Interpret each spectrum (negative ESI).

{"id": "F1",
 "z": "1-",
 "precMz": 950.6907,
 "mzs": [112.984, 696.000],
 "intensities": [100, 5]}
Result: Ion formula probably C52H97NNaO12-. Another ion of the same compound would help confirm this. tR 13.0 min. Energy setting: 25.

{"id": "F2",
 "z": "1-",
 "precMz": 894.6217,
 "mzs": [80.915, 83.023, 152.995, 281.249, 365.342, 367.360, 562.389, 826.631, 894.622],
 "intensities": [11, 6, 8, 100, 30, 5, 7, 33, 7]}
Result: Ion formula probably C48H90NNaO10P-. Another ion of the same compound would help confirm this. (p = 0.51). tR 13.0 min. Energy setting: 25.
Peaks:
- m/z 281.249 C18H33O2-
- m/z 365.342 C24H45O2-
- m/z 562.389 C29H57NO7P-
- m/z 894.622 precursor

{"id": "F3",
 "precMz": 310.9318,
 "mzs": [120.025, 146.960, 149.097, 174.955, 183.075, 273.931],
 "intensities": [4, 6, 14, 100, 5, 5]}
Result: Likely inorganic or metal-containing ion. (p = 0.80) The spectrum may be mixed. tR 13.3 min. Energy setting: 25.

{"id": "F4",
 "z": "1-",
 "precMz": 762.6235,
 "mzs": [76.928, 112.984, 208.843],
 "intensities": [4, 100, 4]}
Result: The ion is C44H83F3NO5-. Another ion of the same compound would help confirm this. tR 13.3 min. Energy setting: 25.

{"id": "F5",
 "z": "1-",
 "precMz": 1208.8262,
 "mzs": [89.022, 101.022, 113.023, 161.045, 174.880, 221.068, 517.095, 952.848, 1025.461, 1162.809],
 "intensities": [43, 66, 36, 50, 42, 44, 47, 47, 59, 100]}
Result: Likely formula C62H117NO18 ([M+HCOO]-, ion C63H118NO20-). tR 13.3 min. Energy setting: 25.

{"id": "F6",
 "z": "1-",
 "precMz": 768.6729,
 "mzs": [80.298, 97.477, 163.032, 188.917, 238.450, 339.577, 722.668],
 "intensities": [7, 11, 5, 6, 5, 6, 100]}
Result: The ion is C46H90NO7-. (p = 0.98). tR 13.4 min. Energy setting: 25.
Peaks:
- m/z 722.668 C45H88NO5- (loss of CH2O2)

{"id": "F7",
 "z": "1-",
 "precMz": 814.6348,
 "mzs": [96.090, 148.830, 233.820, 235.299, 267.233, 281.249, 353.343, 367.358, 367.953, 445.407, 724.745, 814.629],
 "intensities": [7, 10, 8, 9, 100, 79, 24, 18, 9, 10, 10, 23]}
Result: Likely the lipid PE 41:1 (C46H90NO8P, [M-H]-). A better scan would help confirm this. (p = 0.74). tR 13.6 min. Energy setting: 25.
Peaks:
- m/z 267.233 C17H31O2-
- m/z 281.249 C18H33O2-
- m/z 353.343 C23H45O2-
- m/z 367.358 C24H47O2-
- m/z 814.629 precursor

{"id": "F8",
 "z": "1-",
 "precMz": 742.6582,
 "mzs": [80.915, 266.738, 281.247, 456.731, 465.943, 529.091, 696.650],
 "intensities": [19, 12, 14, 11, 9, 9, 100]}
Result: Ion formula probably C44H88NO7-. A better scan would help confirm this. (p = 0.86). tR 13.6 min. Energy setting: 25.
Peaks:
- m/z 696.650 C43H86NO5- (loss of CH2O2)

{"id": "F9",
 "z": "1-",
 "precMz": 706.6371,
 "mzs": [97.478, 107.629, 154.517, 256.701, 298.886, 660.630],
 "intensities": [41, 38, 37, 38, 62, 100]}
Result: Ion formula probably C44H84NO5-. A better scan would help confirm this. Much of the strong signal is not assigned to this ion. tR 13.7 min. Energy setting: 25.

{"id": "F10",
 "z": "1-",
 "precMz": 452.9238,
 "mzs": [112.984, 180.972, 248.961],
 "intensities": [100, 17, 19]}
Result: Likely inorganic or metal-containing ion. (p = 0.80). tR 13.7 min. Energy setting: 25.

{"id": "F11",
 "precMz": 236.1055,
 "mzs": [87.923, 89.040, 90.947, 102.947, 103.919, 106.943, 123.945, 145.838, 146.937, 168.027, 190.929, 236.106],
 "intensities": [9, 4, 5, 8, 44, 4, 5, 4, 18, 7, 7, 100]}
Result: Likely inorganic or metal-containing ion. (p = 0.80) The spectrum may be mixed. tR 13.7 min. Energy setting: 25.

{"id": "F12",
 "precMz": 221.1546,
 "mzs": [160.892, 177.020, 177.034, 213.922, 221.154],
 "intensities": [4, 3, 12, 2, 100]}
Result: Ion formula probably C14H21O2-. tR 13.7 min. Energy setting: 25.

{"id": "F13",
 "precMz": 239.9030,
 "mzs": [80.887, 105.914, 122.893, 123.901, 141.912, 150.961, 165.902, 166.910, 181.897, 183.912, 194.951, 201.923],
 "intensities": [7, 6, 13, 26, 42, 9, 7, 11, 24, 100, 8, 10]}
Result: Likely inorganic or metal-containing ion. (p = 0.80) The spectrum may be mixed. tR 13.8 min. Energy setting: 25.

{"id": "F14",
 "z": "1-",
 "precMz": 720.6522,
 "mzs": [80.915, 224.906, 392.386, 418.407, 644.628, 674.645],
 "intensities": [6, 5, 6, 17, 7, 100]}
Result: The ion is C45H86NO5-. A better scan would help confirm this. (p = 0.94). tR 13.9 min. Energy setting: 25.
Peaks:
- m/z 674.645 C44H84NO3- (loss of CH2O2)

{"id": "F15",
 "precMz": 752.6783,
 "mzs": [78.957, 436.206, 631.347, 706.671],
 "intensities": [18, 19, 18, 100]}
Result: Ion formula probably C46H90NO6-. (p = 0.89). tR 14.0 min. Energy setting: 25.
Peaks:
- m/z 706.671 C45H88NO4- (loss of CH2O2)

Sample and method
Acquired on: Thermo Q Exactive Orbitrap
Method: negative ion mode
Run type: pooled QC
This injection: material: Renal cancer cells (RCC4); chromatography: Reversed phase; ACQUITY UPLC CSH C18 (150 x 2.1mm,1.7um); sample source: Renal cancer cells (RCC4) Factor Value[Ion
Data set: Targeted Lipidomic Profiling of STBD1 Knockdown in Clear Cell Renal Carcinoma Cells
